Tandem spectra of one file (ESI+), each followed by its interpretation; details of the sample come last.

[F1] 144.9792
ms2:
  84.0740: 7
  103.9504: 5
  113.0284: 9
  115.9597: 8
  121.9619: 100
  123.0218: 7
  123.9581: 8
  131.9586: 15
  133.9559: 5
Likely inorganic or metal-containing ion. A better scan would help confirm this. (p = 0.68). Eluted at 287 s.

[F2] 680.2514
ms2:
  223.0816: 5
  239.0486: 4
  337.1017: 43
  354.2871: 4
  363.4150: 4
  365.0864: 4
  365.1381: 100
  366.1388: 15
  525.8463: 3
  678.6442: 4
Tentative formulas, best first: C30H43NNaO15+, score 0.09. Eluted at 288 s.

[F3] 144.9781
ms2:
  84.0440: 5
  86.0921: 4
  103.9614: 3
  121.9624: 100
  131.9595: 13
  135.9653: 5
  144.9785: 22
Likely inorganic or metal-containing ion. A better scan would help confirm this. (p = 0.76). Eluted at 293 s.

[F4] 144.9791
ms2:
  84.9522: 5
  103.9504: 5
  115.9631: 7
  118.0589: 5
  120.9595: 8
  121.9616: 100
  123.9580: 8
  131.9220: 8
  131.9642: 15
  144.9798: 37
Likely inorganic or metal-containing ion. (p = 0.80). Eluted at 296 s.

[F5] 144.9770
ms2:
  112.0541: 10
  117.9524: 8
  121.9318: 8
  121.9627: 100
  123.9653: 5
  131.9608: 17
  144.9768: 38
Likely inorganic or metal-containing ion. A better scan would help confirm this. (p = 0.78). Eluted at 297 s.

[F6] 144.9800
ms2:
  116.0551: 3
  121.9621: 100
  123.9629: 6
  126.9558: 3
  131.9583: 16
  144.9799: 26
Likely inorganic or metal-containing ion. A better scan would help confirm this. (p = 0.69). Eluted at 303 s.

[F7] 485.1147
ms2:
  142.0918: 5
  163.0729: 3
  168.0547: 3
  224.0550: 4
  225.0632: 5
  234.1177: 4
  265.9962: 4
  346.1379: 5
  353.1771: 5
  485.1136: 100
Ion formula probably C23H21F3N2NaO3S+. This ion alone may not settle the call. Eluted at 304 s.

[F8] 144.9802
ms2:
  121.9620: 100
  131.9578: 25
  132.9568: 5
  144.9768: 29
Likely inorganic or metal-containing ion. A better scan would help confirm this. (p = 0.73). Eluted at 305 s.

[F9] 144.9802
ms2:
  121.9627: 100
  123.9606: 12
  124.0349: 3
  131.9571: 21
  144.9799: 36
Likely inorganic or metal-containing ion. A better scan would help confirm this. (p = 0.61). Eluted at 306 s.

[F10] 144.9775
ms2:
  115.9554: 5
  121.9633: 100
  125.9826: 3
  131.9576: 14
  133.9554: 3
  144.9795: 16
Likely inorganic or metal-containing ion. A better scan would help confirm this. (p = 0.78). Eluted at 312 s.

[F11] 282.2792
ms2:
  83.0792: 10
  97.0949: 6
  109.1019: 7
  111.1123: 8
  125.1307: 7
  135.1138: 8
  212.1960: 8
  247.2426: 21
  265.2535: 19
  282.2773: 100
Probably FA 18:1 amide, C18H35NO, as [M+H]+. Eluted at 312 s.

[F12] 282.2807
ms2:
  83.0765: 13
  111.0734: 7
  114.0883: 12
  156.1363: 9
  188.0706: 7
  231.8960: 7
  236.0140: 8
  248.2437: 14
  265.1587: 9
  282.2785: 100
Composition C18H36NO+; not identified further. A better scan would help confirm this. Eluted at 313 s.

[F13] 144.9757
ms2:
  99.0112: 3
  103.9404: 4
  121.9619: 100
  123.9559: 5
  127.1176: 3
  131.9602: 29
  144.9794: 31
Likely inorganic or metal-containing ion. (p = 0.80). Eluted at 313 s.

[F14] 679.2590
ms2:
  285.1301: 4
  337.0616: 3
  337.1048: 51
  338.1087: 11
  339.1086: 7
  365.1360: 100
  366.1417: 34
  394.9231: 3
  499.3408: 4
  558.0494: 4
Tentative formulas, best first: C33H43O15+, score 0.44. Eluted at 318 s.

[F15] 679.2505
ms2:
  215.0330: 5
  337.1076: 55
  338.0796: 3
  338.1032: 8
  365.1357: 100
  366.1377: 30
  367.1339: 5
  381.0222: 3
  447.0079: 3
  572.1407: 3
No confident match or formula. Eluted at 320 s.

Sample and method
Organism or sample type: Homo sapiens
Mass spectrometer: maXis
Study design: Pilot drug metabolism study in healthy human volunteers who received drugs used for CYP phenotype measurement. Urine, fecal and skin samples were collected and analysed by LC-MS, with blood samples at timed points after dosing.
Run type: standard
Study: DrugMetabolism
